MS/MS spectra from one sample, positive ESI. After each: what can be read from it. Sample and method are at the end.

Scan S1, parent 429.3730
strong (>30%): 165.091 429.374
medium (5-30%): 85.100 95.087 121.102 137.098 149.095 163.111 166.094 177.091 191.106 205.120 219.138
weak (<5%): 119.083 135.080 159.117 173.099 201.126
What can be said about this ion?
Ion formula C29H49O2+; adduct and structure open. A better scan would help confirm this. Retention 8.5 min.

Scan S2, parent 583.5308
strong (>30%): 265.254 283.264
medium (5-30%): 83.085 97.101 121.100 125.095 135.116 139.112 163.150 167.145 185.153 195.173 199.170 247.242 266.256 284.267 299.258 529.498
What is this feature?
Ion formula C36H71O5+; adduct and structure open. A better scan would help confirm this. Retention 9.0 min.

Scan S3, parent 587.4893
strong (>30%): 227.201 [C14H27O2+] 255.232 [C16H31O2+]
medium (5-30%): 228.204 256.235
weak (<5%): 283.264
Which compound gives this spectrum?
Ion formula probably C34H67O7+. Retention 9.1 min.

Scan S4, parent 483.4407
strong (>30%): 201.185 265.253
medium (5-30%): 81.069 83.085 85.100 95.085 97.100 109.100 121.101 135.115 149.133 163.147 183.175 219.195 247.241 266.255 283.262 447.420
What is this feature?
Ion formula C30H59O4+; adduct and structure open. Retention 9.1 min.

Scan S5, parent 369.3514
strong (>30%): 95.085 [C7H11+] 109.102 147.116 [C11H15+] 161.132 [C12H17+] 369.350 [C27H45+ (precursor)]
medium (5-30%): 79.053 [C6H7+] 81.069 [C6H9+] 83.085 [C6H11+] 93.068 97.100 [C7H13+] 119.086 121.101 [C9H13+] 133.098 135.117 [C10H15+] 148.119 149.131 175.148 [C13H19+ loss of C14H26] 201.162
Annotation?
Tentatively 5-beta-cholestan-3-beta,6-beta-diol, CC(C)CCCC(C)C1CCC2C3CC(O)C4CC(O)CCC4(C)C3CCC12C or a related isomer (C27H48O2, [M+H-2H2O]+). Retention 9.1 min.
Candidates, with the chance of each: Cholestan-3-One, CC(C)CCCC(C)C1CCC2C3CCC4CC(=O)CCC4(C)C3CCC12C as [M+H-H2O]+ (14%); 5-beta-cholestan-3-beta,6-beta-diol, CC(C)CCCC(C)C1CCC2C3CC(O)C4CC(O)CCC4(C)C3CCC12C as [M+H-2H2O]+ (5%); CC(C)CCCC(C)C1CCC2C3CCC4CC(O)CC(O)C4(C)C3CCC12C as [M+H-2H2O]+ (5%); 5alpha-Hydroxycholesterol, CC(C)CCCC(C)C1CCC2C3CCC4(O)CC(O)CCC4(C)C3CCC12C as [M+H-2H2O]+ (3%); 5beta-cholestane-3alpha,7alpha-diol, CC(C)CCCC(C)C1CCC2C3C(O)CC4CC(O)CCC4(C)C3CCC12C as [M+H-2H2O]+ (3%); something else (70%)

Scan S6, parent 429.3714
strong (>30%): 165.090 [C10H13O2+] 429.369 [C29H49O2+ (precursor)]
medium (5-30%): 83.083 137.095 [C9H13O+] 149.095 [C10H13O+] 163.109 164.083 [C10H12O2+•] 166.094 177.092 205.120
weak (<5%): 85.100 107.084 136.088 206.126 219.137 [C14H19O2+] 289.216 [C19H29O2+ loss of C10H20] 401.340 [C27H45O2+ loss of C2H4] 427.398
What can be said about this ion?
Likely formula C29H48O2 ([M+H]+, ion C29H49O2+). Likely class: Prenol lipids. Retention 9.2 min.
Candidates for C29H48O2 [M+H]+, with the chance of each: C=C(C)CCCC(C)CCCC(C)CCCC1(C)CCc2c(C)c(O)c(C)c(C)c2O1 (30%); C=C(C)C(CCC(C)CCCC(C)C)CCC1(C)CCc2c(C)c(O)c(C)c(C)c2O1 (4%); Cc1c(C)c2c(c(C)c1O)CCC(C)(CCCC(C)CCCC(C)CCC1CC1C)O2 (3%); something else (63%)

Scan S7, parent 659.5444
strong (>30%): 227.200 [C14H27O2+] 255.231 [C16H31O2+] 283.261 [C18H35O2+]
medium (5-30%): 199.169 [C12H23O2+] 228.208 284.267 311.296 657.357
weak (<5%): 229.205 255.157 256.236 408.356 449.397 656.650 657.949
Annotation?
Likely CCCCCCCCCCCCCCCC(=O)OCCOCCOCCOCCOCCOC(=O)CCCCCCCCCCC or a close isomer (C38H74O8, [M+H]+). Retention 9.5 min.

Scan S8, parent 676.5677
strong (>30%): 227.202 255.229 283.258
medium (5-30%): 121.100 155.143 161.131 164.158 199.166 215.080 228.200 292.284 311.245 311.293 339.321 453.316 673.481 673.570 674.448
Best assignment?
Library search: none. No confident formula. Fragments with one fitting formula: 155.143 C10H19O+, 121.100 C9H13+. Retention 9.5 min.

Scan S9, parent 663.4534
strong (>30%): 327.078 383.141 [C22H24O4P+] 439.203 [C26H32O4P+] 440.207 495.267 607.388 [C38H56O4P+ loss of C4H8] 663.454 [C42H64O4P+ (precursor)]
medium (5-30%): 147.117 [C11H15+] 251.047 [C12H12O4P+] 307.105 328.079 384.143 496.270 551.328 [C34H48O4P+ loss of C8H16] 552.337 608.392
weak (<5%): 497.269 609.398
What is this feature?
Likely Tris(2,4-di-tert-butylphenyl)phosphate, CC(C)(C)c1ccc(OP(=O)(Oc2ccc(C(C)(C)C)cc2C(C)(C)C)Oc2ccc(C(C)(C)C)cc2C(C)(C)C)c(C(C)(C)C)c1 (C42H63O4P, [M+H]+). Retention 9.6 min.
Candidates for C42H63O4P [M+H]+, with the chance of each: Tris(2,4-di-tert-butylphenyl)phosphate, CC(C)(C)c1ccc(OP(=O)(Oc2ccc(C(C)(C)C)cc2C(C)(C)C)Oc2ccc(C(C)(C)C)cc2C(C)(C)C)c(C(C)(C)C)c1 (80%); something else (20%)

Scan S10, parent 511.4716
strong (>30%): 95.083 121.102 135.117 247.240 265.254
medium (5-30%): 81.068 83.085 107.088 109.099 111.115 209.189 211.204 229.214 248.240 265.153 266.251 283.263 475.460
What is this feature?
Ion formula C32H63O4+; adduct and structure open. Some main peaks are unassigned, so the spectrum may be mixed. Retention 9.6 min.

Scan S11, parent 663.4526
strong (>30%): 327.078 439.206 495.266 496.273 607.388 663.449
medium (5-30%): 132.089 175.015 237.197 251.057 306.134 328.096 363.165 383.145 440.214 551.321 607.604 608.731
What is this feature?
Likely Tris(2,4-di-tert-butylphenyl)phosphate, CC(C)(C)c1ccc(OP(=O)(Oc2ccc(C(C)(C)C)cc2C(C)(C)C)Oc2ccc(C(C)(C)C)cc2C(C)(C)C)c(C(C)(C)C)c1 (C42H63O4P, [M+H]+). Retention 9.7 min.

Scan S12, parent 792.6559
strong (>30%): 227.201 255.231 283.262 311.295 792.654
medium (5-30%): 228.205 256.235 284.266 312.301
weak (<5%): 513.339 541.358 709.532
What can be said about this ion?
Ion formula probably C44H90NO10+. Retention 9.8 min.

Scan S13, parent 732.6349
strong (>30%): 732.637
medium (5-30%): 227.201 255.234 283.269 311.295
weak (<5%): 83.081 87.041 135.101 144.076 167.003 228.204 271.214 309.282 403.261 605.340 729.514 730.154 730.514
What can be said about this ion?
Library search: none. No confident formula. Fragments with one fitting formula: 144.076 C5H10N3O2+, 135.101 C6H15O3+. Retention 9.9 min.

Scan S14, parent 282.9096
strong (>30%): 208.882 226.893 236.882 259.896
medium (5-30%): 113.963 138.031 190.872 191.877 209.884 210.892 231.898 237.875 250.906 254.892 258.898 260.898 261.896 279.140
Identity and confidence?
Likely inorganic or metal-containing ion. Retention 10.1 min.

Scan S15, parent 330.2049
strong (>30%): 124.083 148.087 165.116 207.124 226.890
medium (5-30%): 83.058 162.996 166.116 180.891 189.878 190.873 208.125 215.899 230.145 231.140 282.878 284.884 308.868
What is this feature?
Ion formula probably C20H28NO3+. A better scan would help confirm this. Some main peaks are unassigned, so the spectrum may be mixed. Retention 10.1 min.

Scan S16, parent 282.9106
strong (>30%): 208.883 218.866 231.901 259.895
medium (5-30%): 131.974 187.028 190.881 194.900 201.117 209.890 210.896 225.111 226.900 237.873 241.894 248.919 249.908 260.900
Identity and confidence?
Likely inorganic or metal-containing ion. Retention 10.1 min.

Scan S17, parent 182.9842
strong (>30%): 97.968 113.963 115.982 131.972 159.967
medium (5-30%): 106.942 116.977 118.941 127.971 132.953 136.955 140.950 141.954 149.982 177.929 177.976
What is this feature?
Likely inorganic or metal-containing ion. Retention 10.1 min.

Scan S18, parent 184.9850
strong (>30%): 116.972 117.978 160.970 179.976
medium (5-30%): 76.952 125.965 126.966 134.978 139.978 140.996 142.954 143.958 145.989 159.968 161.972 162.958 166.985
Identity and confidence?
Likely inorganic or metal-containing ion. Retention 10.2 min.

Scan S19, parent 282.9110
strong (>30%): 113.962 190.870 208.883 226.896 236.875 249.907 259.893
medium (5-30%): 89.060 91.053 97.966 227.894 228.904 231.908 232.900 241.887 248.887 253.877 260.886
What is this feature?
Likely inorganic or metal-containing ion. Retention 10.2 min.

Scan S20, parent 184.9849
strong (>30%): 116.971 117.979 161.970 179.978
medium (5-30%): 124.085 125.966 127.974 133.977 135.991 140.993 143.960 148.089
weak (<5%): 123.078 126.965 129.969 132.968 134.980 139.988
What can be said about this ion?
Likely inorganic or metal-containing ion. Retention 10.2 min.

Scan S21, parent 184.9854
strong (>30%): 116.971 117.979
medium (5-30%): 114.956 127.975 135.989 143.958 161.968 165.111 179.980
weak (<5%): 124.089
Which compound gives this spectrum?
Likely inorganic or metal-containing ion. Retention 10.2 min.

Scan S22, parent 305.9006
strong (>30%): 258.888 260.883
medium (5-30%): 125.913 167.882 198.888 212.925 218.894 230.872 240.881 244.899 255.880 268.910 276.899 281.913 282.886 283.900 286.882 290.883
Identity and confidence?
Likely inorganic or metal-containing ion. Retention 10.2 min.

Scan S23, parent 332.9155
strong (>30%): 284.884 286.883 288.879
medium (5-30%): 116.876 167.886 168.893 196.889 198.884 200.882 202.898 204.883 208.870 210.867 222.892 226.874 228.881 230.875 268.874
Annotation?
Likely inorganic or metal-containing ion. Retention 10.2 min.

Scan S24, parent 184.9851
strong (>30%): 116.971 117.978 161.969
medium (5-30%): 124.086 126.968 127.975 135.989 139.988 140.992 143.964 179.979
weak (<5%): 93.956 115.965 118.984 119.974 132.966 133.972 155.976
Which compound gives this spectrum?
Likely inorganic or metal-containing ion. Retention 10.2 min.

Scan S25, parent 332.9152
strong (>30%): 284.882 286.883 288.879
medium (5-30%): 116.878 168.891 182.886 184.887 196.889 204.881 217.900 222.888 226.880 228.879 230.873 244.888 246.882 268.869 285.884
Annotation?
Likely inorganic or metal-containing ion. Retention 10.2 min.

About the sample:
Source: Homo sapiens
Mass spectrometer: maXis
Preparation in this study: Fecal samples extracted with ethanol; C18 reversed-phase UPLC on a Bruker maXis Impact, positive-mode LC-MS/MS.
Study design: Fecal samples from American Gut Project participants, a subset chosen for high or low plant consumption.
Extract: ethanol
Material: feces
Method: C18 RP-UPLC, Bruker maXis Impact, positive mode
Data set: AGP high/low plant consumption subset
Repository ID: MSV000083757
